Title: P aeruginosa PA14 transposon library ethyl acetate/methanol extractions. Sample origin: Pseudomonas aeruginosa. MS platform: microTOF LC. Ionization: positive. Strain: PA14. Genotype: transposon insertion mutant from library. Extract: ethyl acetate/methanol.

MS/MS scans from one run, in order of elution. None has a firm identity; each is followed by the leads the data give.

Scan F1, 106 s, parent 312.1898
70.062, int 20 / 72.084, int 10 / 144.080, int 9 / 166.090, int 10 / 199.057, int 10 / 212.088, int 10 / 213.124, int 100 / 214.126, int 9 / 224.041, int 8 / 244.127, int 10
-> Likely Val-pro-pro, CC(C)C(N)C(=O)N1CCCC1C(=O)N1CCCC1C(=O)O or a close isomer (C15H25N3O4, [M+H]+).
Peaks: 144.080 C10H10N+ | 213.124 C10H17N2O3+ loss of C5H9NO | 244.127 C10H18N3O4+ loss of C5H8
Structure candidates for C15H25N3O4 [M+H]+, most likely first: Val-pro-pro, CC(C)C(N)C(=O)N1CCCC1C(=O)N1CCCC1C(=O)O 0.71 | not listed 0.29

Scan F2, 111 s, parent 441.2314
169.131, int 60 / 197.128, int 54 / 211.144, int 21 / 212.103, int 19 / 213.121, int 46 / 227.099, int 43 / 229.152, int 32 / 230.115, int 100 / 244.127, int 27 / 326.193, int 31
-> Ion C20H33N4O7+, likely [M+H]+ of C20H32N4O7; structure open. This scan alone may not settle the call.
Peaks: 197.128 C10H17N2O2+ | 211.144 C11H19N2O2+ | 212.103 C9H14N3O3+ | 227.099 C5H15N4O6+ | 229.152 C11H21N2O3+ | 244.127 C10H18N3O4+

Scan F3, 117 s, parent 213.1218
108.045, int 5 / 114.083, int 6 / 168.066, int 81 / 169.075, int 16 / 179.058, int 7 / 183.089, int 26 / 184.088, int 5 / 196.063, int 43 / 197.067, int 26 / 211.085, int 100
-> Tentative composition C10H17N2O3+. Some main peaks are unassigned, so the spectrum may be mixed.

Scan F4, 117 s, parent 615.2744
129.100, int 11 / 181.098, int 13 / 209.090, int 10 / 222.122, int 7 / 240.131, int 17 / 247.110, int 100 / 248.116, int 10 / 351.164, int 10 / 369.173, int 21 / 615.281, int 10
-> Ion C26H43N6O9S+, likely [M+H]+ of C26H42N6O9S; structure open. Likely class: Polypeptides.
Peaks: 181.098 C9H13N2O2+ | 240.131 C6H18N5O5+ | 615.281 C26H43N6O9S+ precursor
Structure candidates for C26H42N6O9S [M+H]+, most likely first: CSCCC(NC(=O)C1CCCN1C(=O)C(CCC(=O)O)NC(=O)C(CCCCN)NC(=O)C1CCC(=O)N1)C(=O)O (in silico) 0.23 | not listed 0.77

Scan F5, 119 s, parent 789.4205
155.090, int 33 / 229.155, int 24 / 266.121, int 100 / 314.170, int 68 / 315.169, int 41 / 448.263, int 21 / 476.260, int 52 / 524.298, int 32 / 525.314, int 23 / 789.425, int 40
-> Tentative composition C36H57N10O10+. This scan alone may not settle the call.
Peaks: 229.155 C11H21N2O3+ | 789.425 C36H57N10O10+ precursor

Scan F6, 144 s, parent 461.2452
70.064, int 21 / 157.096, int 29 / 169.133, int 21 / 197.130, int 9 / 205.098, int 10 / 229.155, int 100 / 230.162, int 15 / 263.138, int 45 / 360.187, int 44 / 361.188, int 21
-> Ion C20H37N4O6S+, likely [M+H]+ of C20H36N4O6S; structure open. Likely class: Carboxylic acids and derivatives. This scan alone may not settle the call.
Peaks: 70.064 C4H8N+ | 157.096 C7H13N2O2+ | 169.133 C9H17N2O+ | 197.130 C10H17N2O2+ | 229.155 C11H21N2O3+ | 360.187 C17H30NO5S+
Structure candidates for C20H36N4O6S [M+H]+, most likely first: CCC(C)C(NC(=O)C1CCCN1C(=O)C(CCSC)NC(=O)C(N)C(C)O)C(=O)O (in silico) 0.09 | CSCCC(NC(=O)C(N)C(C)O)C(=O)N1CCCC1C(=O)NC(CC(C)C)C(=O)O (in silico) 0.04 | not listed 0.87

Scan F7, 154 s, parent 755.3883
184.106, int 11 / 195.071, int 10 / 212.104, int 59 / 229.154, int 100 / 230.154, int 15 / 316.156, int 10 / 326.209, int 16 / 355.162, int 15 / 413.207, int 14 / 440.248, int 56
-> Tentative composition C33H55N8O12+. This scan alone may not settle the call.
Peaks: 195.071 C4H11N4O5+ | 212.104 C9H14N3O3+ | 230.154 C15H20NO+

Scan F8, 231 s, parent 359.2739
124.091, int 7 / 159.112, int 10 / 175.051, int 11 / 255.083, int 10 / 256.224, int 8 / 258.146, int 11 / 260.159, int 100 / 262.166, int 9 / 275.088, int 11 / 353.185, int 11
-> Tentative composition C22H35N2O2+. This scan alone may not settle the call. Some main peaks are unassigned, so the spectrum may be mixed.

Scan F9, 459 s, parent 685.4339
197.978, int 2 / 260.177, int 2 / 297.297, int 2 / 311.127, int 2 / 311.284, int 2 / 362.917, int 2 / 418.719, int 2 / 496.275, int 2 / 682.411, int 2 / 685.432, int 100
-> Tentative composition C42H63NaO4P+. Another ion of the same compound would help confirm this.
